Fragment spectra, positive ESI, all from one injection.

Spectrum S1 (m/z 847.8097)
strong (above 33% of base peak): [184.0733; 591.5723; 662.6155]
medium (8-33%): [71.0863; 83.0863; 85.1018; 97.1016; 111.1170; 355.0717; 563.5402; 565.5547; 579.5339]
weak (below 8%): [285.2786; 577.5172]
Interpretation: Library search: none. Formula: undetermined. Small ions: 111.1170 C8H15+, 97.1016 C7H13+. Elutes at 1459 s.

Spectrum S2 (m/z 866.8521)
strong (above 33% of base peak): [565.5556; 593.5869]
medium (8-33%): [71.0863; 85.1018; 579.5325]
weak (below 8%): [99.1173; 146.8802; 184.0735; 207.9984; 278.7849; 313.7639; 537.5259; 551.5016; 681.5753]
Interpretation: Best ion formula, uncertain: C55H112NO5+. Elutes at 1488 s.
Annotated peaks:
- 71.0863 = C5H11+
- 85.1018 = C6H13+
- 565.5556 = C37H73O3+
- 593.5869 = C39H77O3+

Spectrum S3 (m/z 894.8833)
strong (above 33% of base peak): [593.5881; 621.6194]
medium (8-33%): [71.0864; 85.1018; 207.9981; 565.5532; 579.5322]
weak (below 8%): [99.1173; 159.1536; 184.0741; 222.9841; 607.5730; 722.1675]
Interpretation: Best ion formula, uncertain: C57H116NO5+. Elutes at 1520 s.
Annotated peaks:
- 71.0864 = C5H11+
- 85.1018 = C6H13+
- 99.1173 = C7H15+
- 565.5532 = C37H73O3+
- 593.5881 = C39H77O3+
- 621.6194 = C41H81O3+

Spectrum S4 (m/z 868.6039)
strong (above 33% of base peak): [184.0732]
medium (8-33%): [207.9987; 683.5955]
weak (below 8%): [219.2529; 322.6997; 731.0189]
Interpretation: Best ion formula, uncertain: C46H88NNaO10P+. Another ion of the same compound would help confirm this. Confidence 0.76. Elutes at 1721 s.
Annotated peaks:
- 207.9987 = C3H8NNaO6P+

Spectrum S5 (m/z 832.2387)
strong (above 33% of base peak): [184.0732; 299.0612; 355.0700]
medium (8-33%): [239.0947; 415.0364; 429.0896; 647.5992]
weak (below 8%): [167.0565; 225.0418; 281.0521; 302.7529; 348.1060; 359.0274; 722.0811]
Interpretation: Reads as siloxane background ion. Confidence 0.95. Elutes at 1443 s.

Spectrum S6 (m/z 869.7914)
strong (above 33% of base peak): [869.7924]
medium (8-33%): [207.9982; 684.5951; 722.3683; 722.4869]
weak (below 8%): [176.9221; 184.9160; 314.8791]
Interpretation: Best ion formula, uncertain: C55H106NaO5+. Another ion of the same compound would help confirm this. Elutes at 1482 s.

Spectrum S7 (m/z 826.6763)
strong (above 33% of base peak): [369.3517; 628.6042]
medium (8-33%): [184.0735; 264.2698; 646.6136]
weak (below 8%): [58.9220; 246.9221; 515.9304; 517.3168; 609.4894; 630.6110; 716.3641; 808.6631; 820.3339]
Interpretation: Likely formula C48H91NO9 ([M+H]+, ion C48H92NO9+). Likely class: Sphingolipids. Confidence 0.76. Elutes at 1436 s.
Annotated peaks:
- 369.3517 = C27H45+
- 646.6136 = C42H80NO3+
- 808.6631 = C48H90NO8+

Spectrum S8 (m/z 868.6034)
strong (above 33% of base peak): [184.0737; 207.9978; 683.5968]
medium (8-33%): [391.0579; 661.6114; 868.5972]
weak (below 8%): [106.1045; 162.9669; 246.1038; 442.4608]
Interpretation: Probably PS 40:1, C46H88NO10P, as [M+Na]+. Another ion of the same compound would help confirm this. Confidence 0.85. Elutes at 1700 s.
Annotated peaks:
- 207.9978 = C3H8NNaO6P+
- 442.4608 = C28H60NO2+
- 683.5968 = C45H79O4+
- 868.5972 = C46H88NNaO10P+ precursor

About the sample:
Organism: Mus musculus
MS platform: Q Exactive
Run details: genotype: wild type; extract: chloroform lipid extract, 3x diluted; material: whole brain
Dataset: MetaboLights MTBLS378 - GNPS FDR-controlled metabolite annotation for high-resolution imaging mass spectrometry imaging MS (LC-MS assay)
Tags: GNPS Metabolomics MetaboLights
